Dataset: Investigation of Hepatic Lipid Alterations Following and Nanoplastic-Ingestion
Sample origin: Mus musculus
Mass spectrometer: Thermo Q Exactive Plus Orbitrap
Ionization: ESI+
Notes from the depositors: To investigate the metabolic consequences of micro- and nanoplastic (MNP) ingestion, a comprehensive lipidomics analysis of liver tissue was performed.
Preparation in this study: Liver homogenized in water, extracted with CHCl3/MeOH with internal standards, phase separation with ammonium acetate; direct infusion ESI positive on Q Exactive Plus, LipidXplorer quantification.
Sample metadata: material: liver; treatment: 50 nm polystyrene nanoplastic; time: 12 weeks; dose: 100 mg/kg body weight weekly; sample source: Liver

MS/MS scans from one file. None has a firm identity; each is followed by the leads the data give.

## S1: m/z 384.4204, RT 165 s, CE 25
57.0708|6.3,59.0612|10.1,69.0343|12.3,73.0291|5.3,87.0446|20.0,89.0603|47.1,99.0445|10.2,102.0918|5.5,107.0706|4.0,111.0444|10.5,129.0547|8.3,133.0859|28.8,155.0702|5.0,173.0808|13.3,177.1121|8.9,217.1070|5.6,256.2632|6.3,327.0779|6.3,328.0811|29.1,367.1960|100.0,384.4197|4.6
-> By mass alone: 111.0444 C6H7O2+, 102.0918 C5H12NO+, 99.0445 C5H7O2+, 89.0603 C4H9O2+, 87.0446 C4H7O2+, 73.0291 C3H5O2+, 69.0343 C4H5O+, 59.0612 C2H7N2+, 57.0708 C4H9+. Possible markers: 89.0603 (polyethylene glycol unit).

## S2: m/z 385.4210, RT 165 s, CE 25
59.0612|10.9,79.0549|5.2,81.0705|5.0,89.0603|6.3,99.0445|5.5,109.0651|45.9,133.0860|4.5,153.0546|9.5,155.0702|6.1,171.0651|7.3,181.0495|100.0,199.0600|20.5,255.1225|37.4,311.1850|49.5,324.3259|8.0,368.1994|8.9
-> By mass alone: 109.0651 C7H9O+, 99.0445 C5H7O2+, 89.0603 C4H9O2+, 79.0549 C6H7+, 59.0612 C2H7N2+.

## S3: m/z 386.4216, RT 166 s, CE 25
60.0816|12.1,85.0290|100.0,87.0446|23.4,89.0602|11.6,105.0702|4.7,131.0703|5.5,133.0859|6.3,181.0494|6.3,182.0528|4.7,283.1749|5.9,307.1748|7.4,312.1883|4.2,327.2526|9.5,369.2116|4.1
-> By mass alone: 89.0602 C4H9O2+, 87.0446 C4H7O2+, 85.0290 C4H5O2+, 60.0816 C3H10N+. Possible markers: 85.0290 (the acylcarnitine marker).

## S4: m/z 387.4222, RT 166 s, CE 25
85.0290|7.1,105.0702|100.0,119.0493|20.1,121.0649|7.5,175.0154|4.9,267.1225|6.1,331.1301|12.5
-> By mass alone: 105.0702 C8H9+, 85.0290 C4H5O2+.

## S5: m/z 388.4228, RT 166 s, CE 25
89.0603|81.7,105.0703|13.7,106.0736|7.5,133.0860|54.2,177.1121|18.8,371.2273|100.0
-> By mass alone: 105.0703 C8H9+, 89.0603 C4H9O2+. Possible markers: 89.0603 (polyethylene glycol unit).

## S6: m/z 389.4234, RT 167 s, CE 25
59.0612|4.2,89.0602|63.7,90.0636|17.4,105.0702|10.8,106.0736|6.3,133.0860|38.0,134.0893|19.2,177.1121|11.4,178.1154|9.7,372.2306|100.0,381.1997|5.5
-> By mass alone: 105.0702 C8H9+, 89.0602 C4H9O2+. Possible markers: 89.0602 (polyethylene glycol unit).

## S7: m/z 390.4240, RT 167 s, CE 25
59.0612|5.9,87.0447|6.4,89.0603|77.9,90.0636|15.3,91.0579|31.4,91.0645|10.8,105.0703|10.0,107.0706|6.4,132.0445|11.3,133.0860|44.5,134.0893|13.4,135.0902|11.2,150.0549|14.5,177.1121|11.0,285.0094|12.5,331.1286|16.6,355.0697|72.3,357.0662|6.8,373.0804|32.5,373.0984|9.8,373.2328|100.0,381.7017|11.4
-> By mass alone: 107.0706 C4H11O3+, 105.0703 C8H9+, 89.0603 C4H9O2+, 87.0447 C4H7O2+, 59.0612 C2H7N2+. Possible markers: 89.0603 (polyethylene glycol unit).

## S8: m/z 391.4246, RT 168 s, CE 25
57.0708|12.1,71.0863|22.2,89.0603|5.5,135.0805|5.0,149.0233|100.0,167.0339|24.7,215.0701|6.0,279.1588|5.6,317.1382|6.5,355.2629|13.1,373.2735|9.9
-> By mass alone: 89.0603 C4H9O2+, 71.0863 C5H11+.
